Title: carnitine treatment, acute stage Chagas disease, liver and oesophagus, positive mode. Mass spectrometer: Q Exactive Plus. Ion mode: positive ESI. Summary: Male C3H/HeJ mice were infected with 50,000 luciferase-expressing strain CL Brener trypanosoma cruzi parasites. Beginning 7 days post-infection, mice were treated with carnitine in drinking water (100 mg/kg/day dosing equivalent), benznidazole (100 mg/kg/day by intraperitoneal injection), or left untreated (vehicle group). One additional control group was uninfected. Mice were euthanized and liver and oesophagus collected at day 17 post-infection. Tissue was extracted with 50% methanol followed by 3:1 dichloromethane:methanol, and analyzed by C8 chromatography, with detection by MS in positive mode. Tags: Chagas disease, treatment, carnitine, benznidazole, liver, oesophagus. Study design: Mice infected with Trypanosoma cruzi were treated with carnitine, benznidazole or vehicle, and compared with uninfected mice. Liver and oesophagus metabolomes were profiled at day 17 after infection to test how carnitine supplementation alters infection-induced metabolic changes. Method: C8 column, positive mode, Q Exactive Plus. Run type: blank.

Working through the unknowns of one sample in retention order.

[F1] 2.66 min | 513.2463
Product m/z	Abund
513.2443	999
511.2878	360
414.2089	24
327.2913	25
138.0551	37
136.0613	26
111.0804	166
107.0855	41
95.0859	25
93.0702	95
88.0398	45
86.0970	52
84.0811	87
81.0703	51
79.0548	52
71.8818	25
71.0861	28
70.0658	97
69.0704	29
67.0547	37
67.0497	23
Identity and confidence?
Small ions: 138.0551 C7H8NO2+, 111.0804 C7H11O+, 107.0855 C8H11+, 95.0859 C7H11+, 93.0702 C7H9+, 88.0398 C3H6NO2+, 86.0970 C5H12N+, 84.0811 C5H10N+, 81.0703 C6H9+, 79.0548 C6H7+, 71.0861 C5H11+, 70.0658 C4H8N+, 69.0704 C5H9+, 67.0547 C5H7+.

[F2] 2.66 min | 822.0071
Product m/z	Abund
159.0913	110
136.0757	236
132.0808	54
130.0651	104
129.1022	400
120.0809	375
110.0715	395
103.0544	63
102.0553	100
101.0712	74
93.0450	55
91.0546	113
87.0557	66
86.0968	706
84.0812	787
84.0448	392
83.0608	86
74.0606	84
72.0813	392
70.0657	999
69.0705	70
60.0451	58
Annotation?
Small ions: 136.0757 C8H10NO+, 132.0808 C9H10N+, 130.0651 C9H8N+, 129.1022 C6H13N2O+, 120.0809 C8H10N+, 110.0715 C5H8N3+, 103.0544 C8H7+, 102.0553 C4H8NO2+, 101.0712 C4H9N2O+, 93.0450 C5H5N2+, 91.0546 C7H7+, 87.0557 C3H7N2O+, 86.0968 C5H12N+, 84.0812 C5H10N+, 84.0448 C4H6NO+, 83.0608 C4H7N2+, 74.0606 C3H8NO+, 72.0813 C4H10N+, 70.0657 C4H8N+, 69.0705 C5H9+, 60.0451 C2H6NO+.

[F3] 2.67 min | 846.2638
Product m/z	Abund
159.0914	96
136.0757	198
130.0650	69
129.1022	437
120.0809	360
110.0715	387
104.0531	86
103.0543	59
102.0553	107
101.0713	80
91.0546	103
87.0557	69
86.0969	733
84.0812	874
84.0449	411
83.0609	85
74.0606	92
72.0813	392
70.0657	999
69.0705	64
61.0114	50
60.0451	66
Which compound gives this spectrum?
Small ions: 159.0914 C10H11N2+, 136.0757 C8H10NO+, 130.0650 C9H8N+, 129.1022 C6H13N2O+, 120.0809 C8H10N+, 110.0715 C5H8N3+, 103.0543 C8H7+, 102.0553 C4H8NO2+, 101.0713 C4H9N2O+, 91.0546 C7H7+, 87.0557 C3H7N2O+, 86.0969 C5H12N+, 84.0812 C5H10N+, 84.0449 C4H6NO+, 83.0609 C4H7N2+, 74.0606 C3H8NO+, 72.0813 C4H10N+, 70.0657 C4H8N+, 69.0705 C5H9+, 60.0451 C2H6NO+.

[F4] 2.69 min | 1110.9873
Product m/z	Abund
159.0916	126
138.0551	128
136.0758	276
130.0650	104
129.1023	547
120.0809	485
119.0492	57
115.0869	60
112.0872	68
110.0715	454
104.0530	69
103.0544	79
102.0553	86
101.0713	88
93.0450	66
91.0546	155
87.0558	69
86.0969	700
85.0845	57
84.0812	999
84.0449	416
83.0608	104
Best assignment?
Small ions: 159.0916 C10H11N2+, 138.0551 C7H8NO2+, 136.0758 C8H10NO+, 130.0650 C9H8N+, 129.1023 C6H13N2O+, 120.0809 C8H10N+, 115.0869 C5H11N2O+, 112.0872 C5H10N3+, 110.0715 C5H8N3+, 103.0544 C8H7+, 102.0553 C4H8NO2+, 101.0713 C4H9N2O+, 93.0450 C5H5N2+, 91.0546 C7H7+, 87.0558 C3H7N2O+, 86.0969 C5H12N+, 84.0812 C5H10N+, 84.0449 C4H6NO+, 83.0608 C4H7N2+.

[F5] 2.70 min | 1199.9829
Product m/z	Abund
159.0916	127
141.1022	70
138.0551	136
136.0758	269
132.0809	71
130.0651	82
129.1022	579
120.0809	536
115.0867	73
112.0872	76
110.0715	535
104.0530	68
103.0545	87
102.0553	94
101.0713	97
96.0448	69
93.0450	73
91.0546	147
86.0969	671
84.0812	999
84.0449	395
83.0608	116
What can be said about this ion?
Small ions: 159.0916 C10H11N2+, 141.1022 C7H13N2O+, 138.0551 C7H8NO2+, 136.0758 C8H10NO+, 132.0809 C9H10N+, 130.0651 C9H8N+, 129.1022 C6H13N2O+, 120.0809 C8H10N+, 115.0867 C5H11N2O+, 112.0872 C5H10N3+, 110.0715 C5H8N3+, 103.0545 C8H7+, 102.0553 C4H8NO2+, 101.0713 C4H9N2O+, 96.0448 C5H6NO+, 93.0450 C5H5N2+, 91.0546 C7H7+, 86.0969 C5H12N+, 84.0812 C5H10N+, 84.0449 C4H6NO+, 83.0608 C4H7N2+.

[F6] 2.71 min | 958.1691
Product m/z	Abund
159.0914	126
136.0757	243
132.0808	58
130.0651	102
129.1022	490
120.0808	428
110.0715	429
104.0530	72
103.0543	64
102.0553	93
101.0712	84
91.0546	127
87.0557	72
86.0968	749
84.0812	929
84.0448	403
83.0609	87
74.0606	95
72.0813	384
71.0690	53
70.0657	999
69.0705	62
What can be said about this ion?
Small ions: 136.0757 C8H10NO+, 132.0808 C9H10N+, 130.0651 C9H8N+, 129.1022 C6H13N2O+, 120.0808 C8H10N+, 110.0715 C5H8N3+, 103.0543 C8H7+, 102.0553 C4H8NO2+, 101.0712 C4H9N2O+, 91.0546 C7H7+, 87.0557 C3H7N2O+, 86.0968 C5H12N+, 84.0812 C5H10N+, 84.0448 C4H6NO+, 83.0609 C4H7N2+, 74.0606 C3H8NO+, 72.0813 C4H10N+, 70.0657 C4H8N+, 69.0705 C5H9+.

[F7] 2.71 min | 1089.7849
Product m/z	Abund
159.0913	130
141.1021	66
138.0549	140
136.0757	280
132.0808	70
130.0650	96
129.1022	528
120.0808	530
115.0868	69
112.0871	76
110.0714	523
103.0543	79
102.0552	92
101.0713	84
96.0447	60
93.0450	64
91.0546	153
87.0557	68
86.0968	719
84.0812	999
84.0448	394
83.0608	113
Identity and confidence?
Small ions: 138.0549 C7H8NO2+, 136.0757 C8H10NO+, 132.0808 C9H10N+, 130.0650 C9H8N+, 129.1022 C6H13N2O+, 120.0808 C8H10N+, 115.0868 C5H11N2O+, 112.0871 C5H10N3+, 110.0714 C5H8N3+, 103.0543 C8H7+, 102.0552 C4H8NO2+, 101.0713 C4H9N2O+, 96.0447 C5H6NO+, 93.0450 C5H5N2+, 91.0546 C7H7+, 87.0557 C3H7N2O+, 86.0968 C5H12N+, 84.0812 C5H10N+, 84.0448 C4H6NO+, 83.0608 C4H7N2+.

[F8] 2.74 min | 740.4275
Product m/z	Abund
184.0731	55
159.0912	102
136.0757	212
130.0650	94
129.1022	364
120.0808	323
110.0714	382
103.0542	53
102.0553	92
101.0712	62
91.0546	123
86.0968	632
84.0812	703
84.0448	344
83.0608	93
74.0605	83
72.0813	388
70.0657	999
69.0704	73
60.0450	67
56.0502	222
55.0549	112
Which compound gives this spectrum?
Small ions: 136.0757 C8H10NO+, 130.0650 C9H8N+, 129.1022 C6H13N2O+, 120.0808 C8H10N+, 110.0714 C5H8N3+, 103.0542 C8H7+, 102.0553 C4H8NO2+, 101.0712 C4H9N2O+, 91.0546 C7H7+, 86.0968 C5H12N+, 84.0812 C5H10N+, 84.0448 C4H6NO+, 83.0608 C4H7N2+, 74.0605 C3H8NO+, 72.0813 C4H10N+, 70.0657 C4H8N+, 69.0704 C5H9+, 60.0450 C2H6NO+, 56.0502 C3H6N+, 55.0549 C4H7+.

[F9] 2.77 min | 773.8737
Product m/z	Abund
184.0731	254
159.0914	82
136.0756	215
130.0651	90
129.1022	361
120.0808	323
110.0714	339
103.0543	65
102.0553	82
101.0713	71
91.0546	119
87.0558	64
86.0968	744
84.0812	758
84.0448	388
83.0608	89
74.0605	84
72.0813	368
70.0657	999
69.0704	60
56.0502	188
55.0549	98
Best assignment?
Small ions: 159.0914 C10H11N2+, 130.0651 C9H8N+, 129.1022 C6H13N2O+, 120.0808 C8H10N+, 110.0714 C5H8N3+, 103.0543 C8H7+, 102.0553 C4H8NO2+, 101.0713 C4H9N2O+, 91.0546 C7H7+, 87.0558 C3H7N2O+, 86.0968 C5H12N+, 84.0812 C5H10N+, 84.0448 C4H6NO+, 83.0608 C4H7N2+, 74.0605 C3H8NO+, 72.0813 C4H10N+, 70.0657 C4H8N+, 69.0704 C5H9+, 56.0502 C3H6N+, 55.0549 C4H7+.

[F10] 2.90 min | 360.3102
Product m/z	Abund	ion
315.1562	467
135.1169	263	C10H15+
133.1008	200	C10H13+
131.0856	225	C10H11+
121.1009	273
119.0857	407	C9H11+
109.1014	289	C8H13+
107.0858	317	C8H11+
105.0701	590	C8H9+
95.0858	819	C7H11+
93.0702	471	C7H9+
91.0545	856	C7H7+
83.0859	259	C6H11+
81.0704	932	C6H9+
79.0547	668	C6H7+
71.0860	235	C5H11+
69.9469	256
69.0704	411	C5H9+
67.0548	999	C5H7+
57.0706	323	C4H9+
57.0342	274	C3H5O+
55.0550	413	C4H7+
Identity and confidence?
Ion formula probably C20H42NO4+.

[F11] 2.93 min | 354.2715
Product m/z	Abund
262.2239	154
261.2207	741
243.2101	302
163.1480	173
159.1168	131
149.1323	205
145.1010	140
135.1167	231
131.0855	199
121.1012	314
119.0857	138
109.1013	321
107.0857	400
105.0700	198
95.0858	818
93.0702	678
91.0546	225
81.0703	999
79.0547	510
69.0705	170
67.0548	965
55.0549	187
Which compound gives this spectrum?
Small ions: 149.1323 C11H17+, 145.1010 C11H13+, 135.1167 C10H15+, 131.0855 C10H11+, 119.0857 C9H11+, 109.1013 C8H13+, 107.0857 C8H11+, 105.0700 C8H9+, 95.0858 C7H11+, 93.0702 C7H9+, 91.0546 C7H7+, 81.0703 C6H9+, 79.0547 C6H7+, 69.0705 C5H9+, 67.0548 C5H7+, 55.0549 C4H7+.

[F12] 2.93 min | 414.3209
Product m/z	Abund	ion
412.4251	92
352.2559	180
351.2518	999
277.2145	304
184.0729	170	C9H12O4+•
179.1431	139	C12H19O+
119.0856	603	C9H11+
107.0859	139	C8H11+
105.0702	113	C8H9+
95.0857	165	C7H11+
95.0497	95	C6H7O+
93.0700	180	C7H9+
91.0548	118	C7H7+
86.0969	91
84.0812	92
81.0703	247	C6H9+
79.0548	140	C6H7+
72.0814	124
71.0862	147	C5H11+
69.0705	151	C5H9+
67.0548	245	C5H7+
57.0708	123	C4H9+
Best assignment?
Likely formula C23H40O5 ([M+NH4]+, ion C23H44NO5+).

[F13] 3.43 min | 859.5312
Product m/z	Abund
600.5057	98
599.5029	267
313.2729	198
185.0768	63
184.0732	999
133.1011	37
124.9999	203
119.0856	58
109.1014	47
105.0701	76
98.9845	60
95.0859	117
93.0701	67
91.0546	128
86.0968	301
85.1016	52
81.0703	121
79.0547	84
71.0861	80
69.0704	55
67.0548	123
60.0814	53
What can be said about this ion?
Small ions: 119.0856 C9H11+, 105.0701 C8H9+, 95.0859 C7H11+, 93.0701 C7H9+, 91.0546 C7H7+, 86.0968 C5H12N+, 85.1016 C6H13+, 81.0703 C6H9+, 79.0547 C6H7+, 71.0861 C5H11+, 69.0704 C5H9+, 67.0548 C5H7+, 60.0814 C3H10N+.

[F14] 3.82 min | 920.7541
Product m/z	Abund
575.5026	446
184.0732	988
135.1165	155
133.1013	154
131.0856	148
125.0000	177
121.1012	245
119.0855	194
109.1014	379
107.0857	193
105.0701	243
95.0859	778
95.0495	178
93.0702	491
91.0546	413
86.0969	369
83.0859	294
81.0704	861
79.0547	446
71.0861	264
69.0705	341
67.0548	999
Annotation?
Small ions: 133.1013 C10H13+, 131.0856 C10H11+, 119.0855 C9H11+, 109.1014 C8H13+, 107.0857 C8H11+, 105.0701 C8H9+, 95.0859 C7H11+, 95.0495 C6H7O+, 93.0702 C7H9+, 91.0546 C7H7+, 86.0969 C5H12N+, 83.0859 C6H11+, 81.0704 C6H9+, 79.0547 C6H7+, 71.0861 C5H11+, 69.0705 C5H9+, 67.0548 C5H7+.

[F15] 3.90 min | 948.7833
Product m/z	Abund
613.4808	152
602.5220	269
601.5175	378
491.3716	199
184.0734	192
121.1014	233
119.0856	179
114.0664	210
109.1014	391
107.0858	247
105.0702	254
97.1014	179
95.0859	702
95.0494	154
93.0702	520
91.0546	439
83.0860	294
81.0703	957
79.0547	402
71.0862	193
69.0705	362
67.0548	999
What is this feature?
Small ions: 119.0856 C9H11+, 114.0664 C4H8N3O+, 109.1014 C8H13+, 107.0858 C8H11+, 105.0702 C8H9+, 97.1014 C7H13+, 95.0859 C7H11+, 95.0494 C6H7O+, 93.0702 C7H9+, 91.0546 C7H7+, 83.0860 C6H11+, 81.0703 C6H9+, 79.0547 C6H7+, 71.0862 C5H11+, 69.0705 C5H9+, 67.0548 C5H7+.

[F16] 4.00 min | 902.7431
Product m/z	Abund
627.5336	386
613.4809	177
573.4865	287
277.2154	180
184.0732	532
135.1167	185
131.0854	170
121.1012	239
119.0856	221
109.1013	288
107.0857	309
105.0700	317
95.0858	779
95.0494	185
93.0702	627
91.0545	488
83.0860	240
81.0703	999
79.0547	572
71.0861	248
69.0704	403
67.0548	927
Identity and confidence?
Small ions: 135.1167 C10H15+, 131.0854 C10H11+, 119.0856 C9H11+, 109.1013 C8H13+, 107.0857 C8H11+, 105.0700 C8H9+, 95.0858 C7H11+, 95.0494 C6H7O+, 93.0702 C7H9+, 91.0545 C7H7+, 83.0860 C6H11+, 81.0703 C6H9+, 79.0547 C6H7+, 71.0861 C5H11+, 69.0704 C5H9+, 67.0548 C5H7+.

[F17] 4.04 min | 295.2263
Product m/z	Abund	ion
277.2154	999
179.1430	264	C12H19O+
151.1116	308	C10H15O+
135.1171	235	C10H15+
121.1014	289
119.0854	213	C9H11+
109.1014	324	C8H13+
107.0858	413	C8H11+
105.0700	260	C8H9+
99.0810	227	C6H11O+
97.1014	208	C7H13+
95.0858	730	C7H11+
93.0701	648	C7H9+
91.0546	314	C7H7+
83.0859	315	C6H11+
81.0703	937	C6H9+
79.0547	541	C6H7+
71.0860	395	C5H11+
69.0703	395	C5H9+
67.0548	877	C5H7+
57.0705	230	C4H9+
55.0549	432	C4H7+
Annotation?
Composition C18H31O3+; not identified further.

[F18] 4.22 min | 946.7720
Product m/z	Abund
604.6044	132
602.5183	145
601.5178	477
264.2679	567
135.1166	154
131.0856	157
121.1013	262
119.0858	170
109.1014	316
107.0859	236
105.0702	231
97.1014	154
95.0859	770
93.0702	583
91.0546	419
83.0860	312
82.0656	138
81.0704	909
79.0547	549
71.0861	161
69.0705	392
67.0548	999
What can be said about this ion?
Small ions: 135.1166 C10H15+, 131.0856 C10H11+, 119.0858 C9H11+, 109.1014 C8H13+, 107.0859 C8H11+, 105.0702 C8H9+, 97.1014 C7H13+, 95.0859 C7H11+, 93.0702 C7H9+, 91.0546 C7H7+, 83.0860 C6H11+, 82.0656 C5H8N+, 81.0704 C6H9+, 79.0547 C6H7+, 71.0861 C5H11+, 69.0705 C5H9+, 67.0548 C5H7+.

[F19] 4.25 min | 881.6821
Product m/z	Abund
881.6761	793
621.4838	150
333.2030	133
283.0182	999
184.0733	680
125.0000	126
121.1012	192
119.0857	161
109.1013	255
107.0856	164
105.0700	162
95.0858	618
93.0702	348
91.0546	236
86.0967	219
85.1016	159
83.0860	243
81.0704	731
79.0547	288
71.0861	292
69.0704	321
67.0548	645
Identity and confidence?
Small ions: 119.0857 C9H11+, 109.1013 C8H13+, 107.0856 C8H11+, 105.0700 C8H9+, 95.0858 C7H11+, 93.0702 C7H9+, 91.0546 C7H7+, 86.0967 C5H12N+, 85.1016 C6H13+, 83.0860 C6H11+, 81.0704 C6H9+, 79.0547 C6H7+, 71.0861 C5H11+, 69.0704 C5H9+, 67.0548 C5H7+.

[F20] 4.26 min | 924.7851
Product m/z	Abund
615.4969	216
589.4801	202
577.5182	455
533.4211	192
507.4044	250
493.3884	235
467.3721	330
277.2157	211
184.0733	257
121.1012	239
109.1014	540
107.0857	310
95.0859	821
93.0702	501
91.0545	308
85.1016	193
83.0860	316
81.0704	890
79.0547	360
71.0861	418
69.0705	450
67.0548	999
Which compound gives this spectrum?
Small ions: 109.1014 C8H13+, 107.0857 C8H11+, 95.0859 C7H11+, 93.0702 C7H9+, 91.0545 C7H7+, 85.1016 C6H13+, 83.0860 C6H11+, 81.0704 C6H9+, 79.0547 C6H7+, 71.0861 C5H11+, 69.0705 C5H9+, 67.0548 C5H7+.

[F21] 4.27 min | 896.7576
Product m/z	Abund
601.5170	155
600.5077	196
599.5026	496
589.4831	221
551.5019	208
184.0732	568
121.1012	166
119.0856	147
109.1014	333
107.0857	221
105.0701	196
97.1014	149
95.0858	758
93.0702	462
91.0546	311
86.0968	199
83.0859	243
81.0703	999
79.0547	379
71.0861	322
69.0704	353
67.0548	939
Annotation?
Small ions: 119.0856 C9H11+, 109.1014 C8H13+, 107.0857 C8H11+, 105.0701 C8H9+, 97.1014 C7H13+, 95.0858 C7H11+, 93.0702 C7H9+, 91.0546 C7H7+, 86.0968 C5H12N+, 83.0859 C6H11+, 81.0703 C6H9+, 79.0547 C6H7+, 71.0861 C5H11+, 69.0704 C5H9+, 67.0548 C5H7+.

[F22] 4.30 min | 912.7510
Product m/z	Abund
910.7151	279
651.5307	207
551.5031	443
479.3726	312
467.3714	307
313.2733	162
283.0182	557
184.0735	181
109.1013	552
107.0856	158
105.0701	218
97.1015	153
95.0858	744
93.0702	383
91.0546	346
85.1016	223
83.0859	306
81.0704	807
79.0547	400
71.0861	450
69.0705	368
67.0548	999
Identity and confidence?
Small ions: 109.1013 C8H13+, 107.0856 C8H11+, 105.0701 C8H9+, 97.1015 C7H13+, 95.0858 C7H11+, 93.0702 C7H9+, 91.0546 C7H7+, 85.1016 C6H13+, 83.0859 C6H11+, 81.0704 C6H9+, 79.0547 C6H7+, 71.0861 C5H11+, 69.0705 C5H9+, 67.0548 C5H7+.
